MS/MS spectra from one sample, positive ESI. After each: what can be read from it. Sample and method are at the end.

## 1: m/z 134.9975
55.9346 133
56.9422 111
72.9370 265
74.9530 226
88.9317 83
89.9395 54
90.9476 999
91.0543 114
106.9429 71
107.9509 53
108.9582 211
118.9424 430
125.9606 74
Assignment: Likely inorganic or metal-containing ion. (p = 0.80). Retention 0.5 min.

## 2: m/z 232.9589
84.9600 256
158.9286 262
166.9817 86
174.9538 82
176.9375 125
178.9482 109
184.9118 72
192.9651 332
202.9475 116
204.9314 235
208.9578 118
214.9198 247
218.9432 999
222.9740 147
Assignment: Likely inorganic or metal-containing ion. (p = 0.80). Retention 0.4 min.

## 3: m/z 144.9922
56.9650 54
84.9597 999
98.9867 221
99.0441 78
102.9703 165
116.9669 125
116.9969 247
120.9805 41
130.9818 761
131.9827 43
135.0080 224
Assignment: Likely inorganic or metal-containing ion. (p = 0.80). Retention 0.4 min.

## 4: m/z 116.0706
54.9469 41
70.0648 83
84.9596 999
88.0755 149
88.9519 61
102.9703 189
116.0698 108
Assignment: C5H10NO2+; most likely C5H9NO2 as [M+H]+. No structure assigned. Some main peaks are unassigned, so the spectrum may be mixed. Retention 0.3 min.

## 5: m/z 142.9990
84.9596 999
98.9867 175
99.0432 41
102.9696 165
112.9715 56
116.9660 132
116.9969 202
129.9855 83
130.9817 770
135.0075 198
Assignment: Likely inorganic or metal-containing ion. (p = 0.80). Retention 0.4 min.

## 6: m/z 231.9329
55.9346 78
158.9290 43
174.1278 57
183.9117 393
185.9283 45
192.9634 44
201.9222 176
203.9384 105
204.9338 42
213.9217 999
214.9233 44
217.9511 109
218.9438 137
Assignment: Likely inorganic or metal-containing ion. (p = 0.80). Retention 0.4 min.

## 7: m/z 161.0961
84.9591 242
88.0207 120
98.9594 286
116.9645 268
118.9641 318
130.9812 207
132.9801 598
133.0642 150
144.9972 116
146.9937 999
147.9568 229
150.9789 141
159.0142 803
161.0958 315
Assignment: Best ion formula, uncertain: C11H13O+. The call may need more than this one scan. Some main peaks are unassigned, so the spectrum may be mixed. Retention 0.4 min.

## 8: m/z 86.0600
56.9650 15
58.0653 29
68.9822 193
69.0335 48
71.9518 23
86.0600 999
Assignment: C4H8NO+; most likely C4H7NO as [M+H]+. No structure assigned. Retention 0.5 min.

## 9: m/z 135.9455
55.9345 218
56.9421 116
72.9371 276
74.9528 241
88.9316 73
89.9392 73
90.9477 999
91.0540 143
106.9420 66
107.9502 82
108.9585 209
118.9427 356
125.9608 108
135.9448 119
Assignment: Likely inorganic or metal-containing ion. (p = 0.80). Retention 0.3 min.

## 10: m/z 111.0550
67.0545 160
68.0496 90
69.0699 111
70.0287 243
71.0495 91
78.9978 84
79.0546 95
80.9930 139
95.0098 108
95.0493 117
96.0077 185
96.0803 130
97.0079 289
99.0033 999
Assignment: Ion formula C5H7N2O+; adduct and structure open. This scan alone may not settle the call. Some main peaks are unassigned, so the spectrum may be mixed. Retention 0.4 min.

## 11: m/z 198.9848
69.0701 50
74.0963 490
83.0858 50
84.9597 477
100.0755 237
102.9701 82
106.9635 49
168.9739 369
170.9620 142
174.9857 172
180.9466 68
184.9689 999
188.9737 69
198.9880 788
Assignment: Likely inorganic or metal-containing ion. (p = 0.80). Retention 0.3 min.

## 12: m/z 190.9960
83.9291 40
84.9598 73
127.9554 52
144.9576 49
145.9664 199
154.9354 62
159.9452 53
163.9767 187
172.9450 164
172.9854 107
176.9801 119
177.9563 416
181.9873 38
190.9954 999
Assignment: Likely inorganic or metal-containing ion. (p = 0.80). Retention 0.3 min.

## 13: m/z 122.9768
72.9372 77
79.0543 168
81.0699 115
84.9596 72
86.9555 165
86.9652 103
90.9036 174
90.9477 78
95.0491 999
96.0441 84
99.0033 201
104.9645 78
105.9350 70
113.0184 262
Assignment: Precursor loses 2 H2O to 86.9555. Retention 0.3 min.

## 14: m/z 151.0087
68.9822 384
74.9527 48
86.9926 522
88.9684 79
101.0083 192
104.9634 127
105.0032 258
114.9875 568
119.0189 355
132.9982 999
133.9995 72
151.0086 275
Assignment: Likely magnesium adduct ion: MgC2H7O6+. (p = 0.72). Retention 0.5 min.

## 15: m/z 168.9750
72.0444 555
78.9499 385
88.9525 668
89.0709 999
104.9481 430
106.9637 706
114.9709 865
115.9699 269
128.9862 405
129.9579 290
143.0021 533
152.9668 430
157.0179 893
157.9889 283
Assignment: Likely inorganic or metal-containing ion. (p = 0.80). Retention 0.3 min.

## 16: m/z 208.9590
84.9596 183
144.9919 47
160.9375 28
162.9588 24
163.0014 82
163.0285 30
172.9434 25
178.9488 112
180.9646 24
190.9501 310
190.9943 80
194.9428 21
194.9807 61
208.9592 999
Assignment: Likely inorganic or metal-containing ion. (p = 0.80). Retention 0.5 min.

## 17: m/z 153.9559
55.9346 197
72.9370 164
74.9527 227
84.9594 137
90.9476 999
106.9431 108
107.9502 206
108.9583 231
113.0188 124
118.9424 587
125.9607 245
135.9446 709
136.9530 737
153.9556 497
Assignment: Likely inorganic or metal-containing ion. (p = 0.80). Retention 0.4 min.

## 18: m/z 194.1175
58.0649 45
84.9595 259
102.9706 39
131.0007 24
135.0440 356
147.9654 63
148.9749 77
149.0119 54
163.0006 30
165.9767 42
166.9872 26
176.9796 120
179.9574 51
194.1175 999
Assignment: C11H16NO2+; most likely C11H15NO2 as [M+H]+. No structure assigned. Retention 0.4 min.

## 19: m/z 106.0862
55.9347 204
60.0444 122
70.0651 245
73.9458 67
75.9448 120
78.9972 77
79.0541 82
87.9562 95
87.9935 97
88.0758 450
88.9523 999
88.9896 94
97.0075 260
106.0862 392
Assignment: Ion formula C4H12NO2+; adduct and structure open. Some main peaks are unassigned, so the spectrum may be mixed. Retention 0.4 min.

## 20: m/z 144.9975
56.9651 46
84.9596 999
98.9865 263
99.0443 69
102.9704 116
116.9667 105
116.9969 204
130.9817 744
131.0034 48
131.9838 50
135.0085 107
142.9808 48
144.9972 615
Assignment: Likely inorganic or metal-containing ion. (p = 0.80). Retention 0.3 min.

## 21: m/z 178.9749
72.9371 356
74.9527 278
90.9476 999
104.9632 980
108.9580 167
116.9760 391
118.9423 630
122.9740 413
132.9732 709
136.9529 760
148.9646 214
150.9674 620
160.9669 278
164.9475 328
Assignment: Likely inorganic or metal-containing ion. (p = 0.80). Retention 0.4 min.

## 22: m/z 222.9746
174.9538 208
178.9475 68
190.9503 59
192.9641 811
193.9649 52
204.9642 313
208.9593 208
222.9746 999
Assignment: Likely inorganic or metal-containing ion. (p = 0.80). Retention 0.4 min.

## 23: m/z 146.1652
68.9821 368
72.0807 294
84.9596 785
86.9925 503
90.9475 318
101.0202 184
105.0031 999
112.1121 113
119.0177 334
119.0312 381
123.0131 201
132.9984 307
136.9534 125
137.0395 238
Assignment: C7H20N3+; most likely C7H19N3 as [M+H]+. No structure assigned. Some main peaks are unassigned, so the spectrum may be mixed. Retention 0.5 min.

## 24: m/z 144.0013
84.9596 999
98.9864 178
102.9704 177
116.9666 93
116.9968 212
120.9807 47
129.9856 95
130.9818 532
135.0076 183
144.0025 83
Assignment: Likely inorganic or metal-containing ion. (p = 0.80). Retention 0.5 min.

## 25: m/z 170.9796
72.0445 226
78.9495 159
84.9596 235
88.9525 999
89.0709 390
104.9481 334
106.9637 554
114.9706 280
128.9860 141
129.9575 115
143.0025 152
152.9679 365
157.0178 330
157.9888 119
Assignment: Likely inorganic or metal-containing ion. (p = 0.80). Retention 0.5 min.

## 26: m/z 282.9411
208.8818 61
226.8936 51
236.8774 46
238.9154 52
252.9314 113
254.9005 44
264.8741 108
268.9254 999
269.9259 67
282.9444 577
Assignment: Likely inorganic or metal-containing ion. (p = 0.80). Retention 0.4 min.

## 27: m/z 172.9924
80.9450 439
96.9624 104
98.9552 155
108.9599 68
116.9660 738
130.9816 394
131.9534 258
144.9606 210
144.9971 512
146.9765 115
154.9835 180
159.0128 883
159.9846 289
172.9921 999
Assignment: Likely inorganic or metal-containing ion. (p = 0.80). Retention 0.5 min.

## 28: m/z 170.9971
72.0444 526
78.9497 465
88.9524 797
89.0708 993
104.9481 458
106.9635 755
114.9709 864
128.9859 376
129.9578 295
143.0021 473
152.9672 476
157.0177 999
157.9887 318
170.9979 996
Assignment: Likely inorganic or metal-containing ion. (p = 0.80). Retention 0.3 min.

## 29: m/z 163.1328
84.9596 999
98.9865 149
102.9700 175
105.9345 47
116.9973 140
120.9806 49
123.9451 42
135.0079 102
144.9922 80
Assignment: Likely inorganic or metal-containing ion. (p = 0.80). Retention 0.5 min.

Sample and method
Sample origin: Mus musculus
Acquired on: Q Exactive HF
Material: pancreatic islets
Title: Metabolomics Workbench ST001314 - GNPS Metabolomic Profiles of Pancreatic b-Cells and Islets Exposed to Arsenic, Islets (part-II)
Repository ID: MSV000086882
